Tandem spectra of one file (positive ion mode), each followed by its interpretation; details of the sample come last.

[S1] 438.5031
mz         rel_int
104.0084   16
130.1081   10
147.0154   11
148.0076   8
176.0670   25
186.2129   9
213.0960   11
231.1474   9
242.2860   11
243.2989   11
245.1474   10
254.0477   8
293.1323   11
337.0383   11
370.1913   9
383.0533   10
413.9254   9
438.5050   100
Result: Tentative composition C30H64N+. tR 11.5 min.

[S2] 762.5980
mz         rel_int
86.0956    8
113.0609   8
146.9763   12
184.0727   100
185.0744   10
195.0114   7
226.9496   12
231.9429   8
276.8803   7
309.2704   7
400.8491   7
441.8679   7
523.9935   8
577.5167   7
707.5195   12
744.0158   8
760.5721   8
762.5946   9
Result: Likely the lipid PC 34:0 (C42H84NO8P, [M+H]+). tR 11.7 min.
Assigned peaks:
  m/z 762.5946 C42H85NO8P+ precursor
  m/z 577.5167 C37H69O4+
  m/z 86.0956 C5H12N+

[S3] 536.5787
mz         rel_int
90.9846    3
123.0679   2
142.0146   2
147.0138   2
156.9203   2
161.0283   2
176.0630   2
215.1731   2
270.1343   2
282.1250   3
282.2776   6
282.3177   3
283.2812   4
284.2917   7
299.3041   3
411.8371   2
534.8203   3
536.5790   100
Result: Tentative composition C36H74NO+. This scan alone may not settle the call. tR 11.8 min.

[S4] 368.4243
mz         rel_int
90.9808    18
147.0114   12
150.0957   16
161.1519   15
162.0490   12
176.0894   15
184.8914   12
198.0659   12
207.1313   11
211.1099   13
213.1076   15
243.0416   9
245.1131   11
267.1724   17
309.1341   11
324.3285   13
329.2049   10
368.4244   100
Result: Tentative composition C25H54N+. This scan alone may not settle the call. Much of the strong signal is not assigned to this ion. tR 9.8 min.

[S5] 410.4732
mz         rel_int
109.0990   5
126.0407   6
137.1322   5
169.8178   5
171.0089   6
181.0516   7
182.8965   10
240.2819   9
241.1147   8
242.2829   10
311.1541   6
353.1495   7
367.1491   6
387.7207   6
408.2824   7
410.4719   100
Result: Tentative composition C28H60N+. This scan alone may not settle the call. tR 9.8 min.

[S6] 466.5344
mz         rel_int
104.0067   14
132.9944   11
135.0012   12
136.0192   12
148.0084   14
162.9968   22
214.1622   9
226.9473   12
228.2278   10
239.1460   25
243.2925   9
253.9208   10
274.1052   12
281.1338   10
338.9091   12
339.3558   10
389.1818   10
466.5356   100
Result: Tentative composition C32H68N+. Much of the strong signal is not assigned to this ion. tR 12.5 min.

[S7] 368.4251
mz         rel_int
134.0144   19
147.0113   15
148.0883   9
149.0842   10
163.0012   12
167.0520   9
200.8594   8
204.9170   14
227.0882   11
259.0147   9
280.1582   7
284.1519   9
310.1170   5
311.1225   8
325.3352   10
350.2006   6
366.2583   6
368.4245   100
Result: Tentative composition C25H54N+. tR 11.1 min.

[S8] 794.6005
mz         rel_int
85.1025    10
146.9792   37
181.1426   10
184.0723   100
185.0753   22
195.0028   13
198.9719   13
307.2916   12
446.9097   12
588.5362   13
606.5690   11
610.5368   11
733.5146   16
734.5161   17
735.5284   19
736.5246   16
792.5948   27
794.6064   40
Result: Tentative composition C46H85NO7P+. This scan alone may not settle the call. tR 10.2 min.

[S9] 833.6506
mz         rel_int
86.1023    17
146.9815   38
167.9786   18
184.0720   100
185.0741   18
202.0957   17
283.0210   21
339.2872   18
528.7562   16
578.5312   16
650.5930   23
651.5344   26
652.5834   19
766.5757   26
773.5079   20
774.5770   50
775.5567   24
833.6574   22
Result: Tentative composition C49H90N2O6P+. tR 9.2 min.

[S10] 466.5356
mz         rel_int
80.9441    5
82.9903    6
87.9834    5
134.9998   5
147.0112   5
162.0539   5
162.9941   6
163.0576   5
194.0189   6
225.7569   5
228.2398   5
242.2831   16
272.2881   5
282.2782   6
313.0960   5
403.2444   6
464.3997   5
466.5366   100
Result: Tentative composition C32H68N+. This scan alone may not settle the call. tR 12.6 min.

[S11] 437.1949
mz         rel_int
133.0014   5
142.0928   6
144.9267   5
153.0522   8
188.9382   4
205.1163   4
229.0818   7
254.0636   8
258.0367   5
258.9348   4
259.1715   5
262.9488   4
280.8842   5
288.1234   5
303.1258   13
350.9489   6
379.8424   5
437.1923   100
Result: Tentative composition C24H30NaO6+. This scan alone may not settle the call. tR 5.8 min.

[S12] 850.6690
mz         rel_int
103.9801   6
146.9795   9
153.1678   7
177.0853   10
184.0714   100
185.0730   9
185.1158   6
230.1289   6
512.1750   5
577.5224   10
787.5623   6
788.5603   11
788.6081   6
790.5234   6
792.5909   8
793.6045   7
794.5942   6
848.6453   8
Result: Tentative composition C50H93NO7P+. This scan alone may not settle the call. tR 9.8 min.

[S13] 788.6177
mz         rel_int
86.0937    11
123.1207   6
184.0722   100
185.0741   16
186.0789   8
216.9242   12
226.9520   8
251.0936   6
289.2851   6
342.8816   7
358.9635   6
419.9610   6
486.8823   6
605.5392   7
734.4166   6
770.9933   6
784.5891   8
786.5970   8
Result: Likely the lipid PC 36:1 (C44H86NO8P, [M+H]+). tR 12.3 min.

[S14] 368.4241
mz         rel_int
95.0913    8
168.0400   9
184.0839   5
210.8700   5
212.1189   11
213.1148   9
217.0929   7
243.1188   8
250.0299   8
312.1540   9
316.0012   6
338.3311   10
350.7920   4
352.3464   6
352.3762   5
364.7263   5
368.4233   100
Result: Tentative composition C25H54N+. This scan alone may not settle the call. tR 9.9 min.

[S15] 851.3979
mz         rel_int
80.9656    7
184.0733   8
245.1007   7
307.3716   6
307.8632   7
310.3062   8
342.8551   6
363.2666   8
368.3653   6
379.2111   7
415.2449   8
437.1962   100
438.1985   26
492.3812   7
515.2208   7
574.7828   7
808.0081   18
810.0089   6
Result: Tentative composition C48H60NaO12+. This scan alone may not settle the call. tR 5.8 min.

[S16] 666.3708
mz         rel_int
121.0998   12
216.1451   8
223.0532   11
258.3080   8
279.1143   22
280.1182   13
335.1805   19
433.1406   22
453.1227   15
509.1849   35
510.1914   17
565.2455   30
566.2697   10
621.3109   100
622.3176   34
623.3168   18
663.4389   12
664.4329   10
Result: Neutral losses: C2H7N to 621.3109. Formula: undetermined. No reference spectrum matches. tR 9.7 min.

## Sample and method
Sample origin: Homo sapiens
Instrument: maXis
Material: mouth rinse
Method: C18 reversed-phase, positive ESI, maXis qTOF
Title: Cross Sectional CF Sputum Samples
MassIVE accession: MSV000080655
